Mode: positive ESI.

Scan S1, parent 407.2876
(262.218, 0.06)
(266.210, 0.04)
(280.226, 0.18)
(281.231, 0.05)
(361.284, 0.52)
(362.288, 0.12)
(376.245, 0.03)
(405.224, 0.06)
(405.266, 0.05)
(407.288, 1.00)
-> Neutral losses: CH2O2 to 361.284. Ion formula probably C26H40NaO2+. This ion alone may not settle the call. (p = 0.72). tR 4.9 min.

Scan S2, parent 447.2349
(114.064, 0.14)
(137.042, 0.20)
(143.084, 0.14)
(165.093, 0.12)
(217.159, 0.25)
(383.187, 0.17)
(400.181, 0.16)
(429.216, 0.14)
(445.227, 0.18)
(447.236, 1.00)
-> Ion formula probably C25H35O7+. A better scan would help confirm this. tR 4.1 min.

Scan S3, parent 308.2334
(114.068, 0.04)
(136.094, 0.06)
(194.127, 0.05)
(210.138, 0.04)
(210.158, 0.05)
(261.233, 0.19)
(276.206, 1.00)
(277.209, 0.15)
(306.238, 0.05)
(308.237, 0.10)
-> Neutral losses: CH4O to 276.206. Ranked ion formulas (unconfirmed): C17H30N3O2+ 0.09. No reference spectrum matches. tR 4.7 min.

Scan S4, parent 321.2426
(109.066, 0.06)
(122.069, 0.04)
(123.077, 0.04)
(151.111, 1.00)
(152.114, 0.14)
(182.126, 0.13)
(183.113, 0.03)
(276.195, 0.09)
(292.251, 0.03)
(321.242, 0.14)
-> Ion formula C20H33O3+; adduct and structure open. A better scan would help confirm this. (p = 0.95). tR 4.7 min.

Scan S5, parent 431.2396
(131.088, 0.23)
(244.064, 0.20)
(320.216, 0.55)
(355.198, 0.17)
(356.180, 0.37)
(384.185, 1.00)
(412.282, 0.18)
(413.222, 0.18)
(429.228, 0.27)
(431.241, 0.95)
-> Ion formula probably C25H35O6+. A better scan would help confirm this. tR 4.5 min.

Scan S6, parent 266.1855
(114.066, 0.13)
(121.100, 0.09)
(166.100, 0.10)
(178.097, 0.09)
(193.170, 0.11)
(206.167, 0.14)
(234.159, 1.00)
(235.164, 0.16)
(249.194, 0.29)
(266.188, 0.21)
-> Neutral losses: CH4O to 234.159. Ranked ion formulas (unconfirmed): C14H24N3O2+ 0.09. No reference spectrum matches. tR 3.6 min.

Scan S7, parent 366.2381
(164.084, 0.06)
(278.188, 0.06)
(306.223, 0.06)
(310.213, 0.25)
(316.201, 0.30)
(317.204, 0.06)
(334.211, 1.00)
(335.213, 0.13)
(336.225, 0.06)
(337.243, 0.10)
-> Neutral losses: CH4O to 334.211. Ranked ion formulas (unconfirmed): C19H32N3O4+ 0.57. Top candidate: [M+H]+ of C19H31N3O4. Assuming C19H32N3O4+: fragment formulas: 336.225 C18H30N3O3+, 334.211 C18H28N3O3+, 316.201 C18H26N3O2+, 310.213 C16H28N3O3+. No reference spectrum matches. tR 4.2 min.

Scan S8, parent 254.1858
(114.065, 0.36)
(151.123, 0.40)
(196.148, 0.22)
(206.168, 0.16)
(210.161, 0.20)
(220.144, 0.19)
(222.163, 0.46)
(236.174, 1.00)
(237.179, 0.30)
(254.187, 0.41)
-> Neutral losses: H2O to 236.174. Ion formula C13H24N3O2+; adduct and structure open. A better scan would help confirm this. tR 3.5 min.

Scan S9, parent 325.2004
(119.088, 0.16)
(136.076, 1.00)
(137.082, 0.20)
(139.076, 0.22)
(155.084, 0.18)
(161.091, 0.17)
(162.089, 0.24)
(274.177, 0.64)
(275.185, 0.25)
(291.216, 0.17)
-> Ion formula C18H29O5+; adduct and structure open. A better scan would help confirm this. tR 4.9 min.

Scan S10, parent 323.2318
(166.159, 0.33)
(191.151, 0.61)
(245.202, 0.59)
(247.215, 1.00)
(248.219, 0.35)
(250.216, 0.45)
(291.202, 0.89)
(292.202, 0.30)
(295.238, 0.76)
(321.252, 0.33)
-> Neutral losses: CO to 295.238. Small ions: 166.159 C11H20N+. No confident formula. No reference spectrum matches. tR 4.4 min.

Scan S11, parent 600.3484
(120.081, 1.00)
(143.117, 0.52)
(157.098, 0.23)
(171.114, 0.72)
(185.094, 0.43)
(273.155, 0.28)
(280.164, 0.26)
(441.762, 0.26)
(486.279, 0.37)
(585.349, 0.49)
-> Small ions: 120.081 C8H10N+. No confident formula. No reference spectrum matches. tR 3.3 min.

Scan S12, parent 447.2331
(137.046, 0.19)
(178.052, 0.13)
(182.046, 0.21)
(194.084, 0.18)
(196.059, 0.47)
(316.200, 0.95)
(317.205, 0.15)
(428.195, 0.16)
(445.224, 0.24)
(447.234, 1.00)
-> No confident formula. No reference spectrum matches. tR 4.0 min.

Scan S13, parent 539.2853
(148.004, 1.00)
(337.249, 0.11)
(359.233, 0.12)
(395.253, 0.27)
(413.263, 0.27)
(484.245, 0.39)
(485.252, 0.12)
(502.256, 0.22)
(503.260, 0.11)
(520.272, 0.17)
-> Neutral losses: 3 H2O to 485.252. Tentatively Taurocholic acid, CC(CCC(=O)NCCS(=O)(=O)O)C1CCC2C3C(O)CC4CC(O)CCC4(C)C3CC(O)C12C or a related isomer (C26H45NO7S, [M+Na]+). The selected precursor is its M+1 isotope peak. (p = 0.64). tR 4.3 min.

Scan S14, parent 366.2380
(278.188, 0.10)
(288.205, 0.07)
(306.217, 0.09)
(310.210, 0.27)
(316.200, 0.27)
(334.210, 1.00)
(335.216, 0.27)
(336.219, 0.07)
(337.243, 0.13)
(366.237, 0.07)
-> Ranked ion formulas (unconfirmed): C19H32N3O4+ 0.12. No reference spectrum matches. tR 4.2 min.

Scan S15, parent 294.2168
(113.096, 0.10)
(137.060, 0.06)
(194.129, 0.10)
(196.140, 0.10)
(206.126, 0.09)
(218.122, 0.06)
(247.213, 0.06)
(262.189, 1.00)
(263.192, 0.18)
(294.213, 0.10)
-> Neutral losses: CH4O to 262.189. Fragments: 262.189 C15H24N3O+, 206.126 C11H16N3O+, 137.060 C8H9O2+, 113.096 C7H13O+. Ion formula probably C16H28N3O2+. (p = 0.55). tR 4.4 min.

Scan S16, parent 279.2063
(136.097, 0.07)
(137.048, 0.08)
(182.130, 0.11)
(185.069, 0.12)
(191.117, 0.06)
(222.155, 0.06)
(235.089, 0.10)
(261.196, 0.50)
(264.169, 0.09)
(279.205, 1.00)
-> Neutral losses: H2O to 261.196. Ion formula probably C16H27N2O2+. A better scan would help confirm this. tR 3.6 min.

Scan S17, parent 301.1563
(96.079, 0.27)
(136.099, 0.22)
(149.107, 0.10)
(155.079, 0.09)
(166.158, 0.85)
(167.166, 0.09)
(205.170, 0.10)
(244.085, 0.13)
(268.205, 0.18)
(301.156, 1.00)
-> Ranked ion formulas (unconfirmed): C14H25N2O3S+ 0.17. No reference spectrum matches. tR 4.1 min.

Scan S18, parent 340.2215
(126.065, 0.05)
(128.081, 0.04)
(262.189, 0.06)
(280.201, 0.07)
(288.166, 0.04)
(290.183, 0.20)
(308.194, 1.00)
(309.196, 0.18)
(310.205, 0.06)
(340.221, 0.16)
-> Neutral losses: CH4O to 308.194. Ion formula probably C17H30N3O4+. (p = 0.50). tR 3.6 min.

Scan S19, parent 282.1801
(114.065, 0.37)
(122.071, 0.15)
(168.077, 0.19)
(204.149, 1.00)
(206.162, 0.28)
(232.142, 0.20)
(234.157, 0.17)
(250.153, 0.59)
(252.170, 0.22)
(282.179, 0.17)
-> Neutral losses: CH2O to 252.170, CH4O to 250.153. Assigned ions: 250.153 C13H20N3O2+, 204.149 C12H18N3+. Ion formula probably C14H24N3O3+. (p = 0.88). tR 3.1 min.

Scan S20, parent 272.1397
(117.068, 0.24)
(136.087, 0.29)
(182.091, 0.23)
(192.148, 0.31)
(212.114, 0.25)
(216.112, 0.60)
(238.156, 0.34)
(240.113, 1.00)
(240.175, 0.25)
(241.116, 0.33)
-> Neutral losses: CH4O to 240.113. Ion formula probably C15H18N3O2+. A better scan would help confirm this. (p = 0.68). tR 3.2 min.

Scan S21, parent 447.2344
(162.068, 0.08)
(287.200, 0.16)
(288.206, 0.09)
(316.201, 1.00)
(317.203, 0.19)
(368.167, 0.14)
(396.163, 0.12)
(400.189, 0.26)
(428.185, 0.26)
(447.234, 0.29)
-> Ion formula probably C25H35O7+. A better scan would help confirm this. (p = 0.66). tR 4.1 min.

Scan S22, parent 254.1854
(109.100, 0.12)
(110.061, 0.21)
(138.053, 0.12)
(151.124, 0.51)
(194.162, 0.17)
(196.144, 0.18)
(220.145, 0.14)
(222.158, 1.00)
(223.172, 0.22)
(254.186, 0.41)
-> Neutral losses: CH4O to 222.158. C13H24N3O2+; most likely C13H23N3O2 as [M+H]+. No structure assigned. A better scan would help confirm this. (p = 0.72). tR 3.5 min.

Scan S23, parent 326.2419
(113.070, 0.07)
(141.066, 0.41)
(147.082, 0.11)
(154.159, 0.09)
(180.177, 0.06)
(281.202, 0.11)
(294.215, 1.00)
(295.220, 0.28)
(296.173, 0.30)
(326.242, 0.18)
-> Neutral losses: CH4O to 294.215. Small ions: 154.159 C10H20N+. No confident formula. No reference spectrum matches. tR 4.5 min.

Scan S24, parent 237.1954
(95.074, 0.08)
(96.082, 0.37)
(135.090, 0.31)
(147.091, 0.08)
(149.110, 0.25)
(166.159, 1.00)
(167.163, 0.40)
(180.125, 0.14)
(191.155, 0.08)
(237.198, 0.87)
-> Small ions: 166.159 C11H20N+, 96.082 C6H10N+. No confident formula. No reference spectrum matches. tR 4.0 min.

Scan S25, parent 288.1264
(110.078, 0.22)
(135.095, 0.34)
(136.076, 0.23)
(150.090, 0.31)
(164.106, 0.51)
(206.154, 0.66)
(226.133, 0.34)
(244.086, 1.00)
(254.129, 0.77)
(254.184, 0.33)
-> No confident formula. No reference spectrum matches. tR 3.7 min.

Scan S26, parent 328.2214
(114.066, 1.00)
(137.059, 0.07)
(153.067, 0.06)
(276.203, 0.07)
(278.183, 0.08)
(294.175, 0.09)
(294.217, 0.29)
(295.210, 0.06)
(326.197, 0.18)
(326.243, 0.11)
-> Ranked ion formulas (unconfirmed): C16H30N3O4+ 0.11. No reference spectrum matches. tR 3.9 min.

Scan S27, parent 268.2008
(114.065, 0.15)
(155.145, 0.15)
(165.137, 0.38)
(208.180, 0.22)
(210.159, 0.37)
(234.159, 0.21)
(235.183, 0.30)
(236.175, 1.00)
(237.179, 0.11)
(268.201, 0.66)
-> Neutral losses: CH4O to 236.175, C2H4O2 to 208.180. C14H26N3O2+; most likely C14H25N3O2 as [M+H]+. No structure assigned. A better scan would help confirm this. (p = 0.76). tR 3.9 min.

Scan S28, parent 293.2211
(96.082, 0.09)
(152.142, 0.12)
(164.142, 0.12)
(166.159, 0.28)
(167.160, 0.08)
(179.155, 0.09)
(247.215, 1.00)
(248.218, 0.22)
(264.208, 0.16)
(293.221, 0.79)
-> Neutral losses: CH2O2 to 247.215. Assigned ions: 247.215 C16H27N2+, 179.155 C11H19N2+, 166.159 C11H20N+, 164.142 C11H18N+, 152.142 C10H18N+. Ion formula probably C17H29N2O2+. (p = 0.65). tR 4.6 min.

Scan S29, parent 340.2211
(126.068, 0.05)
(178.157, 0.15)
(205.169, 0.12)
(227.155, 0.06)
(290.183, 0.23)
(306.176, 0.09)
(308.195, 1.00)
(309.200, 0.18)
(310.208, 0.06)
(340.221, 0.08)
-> Neutral losses: CH4O to 308.195. Ranked ion formulas (unconfirmed): C17H30N3O4+ 0.23. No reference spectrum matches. tR 3.6 min.

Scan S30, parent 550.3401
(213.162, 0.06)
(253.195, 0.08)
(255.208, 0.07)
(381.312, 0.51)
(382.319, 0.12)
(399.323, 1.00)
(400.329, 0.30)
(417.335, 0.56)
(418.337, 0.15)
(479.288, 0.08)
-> Fragments: 417.335 C24H49O3S+, 253.195 C19H25+. Ion formula C27H52NO8S+; adduct and structure open. tR 4.8 min.

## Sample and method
Source given for the study: animalia
Acquired on: maXis
Preparation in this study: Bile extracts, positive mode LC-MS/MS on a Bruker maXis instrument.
Material: intestine
Method: positive mode LC-MS/MS, maXis
Dataset: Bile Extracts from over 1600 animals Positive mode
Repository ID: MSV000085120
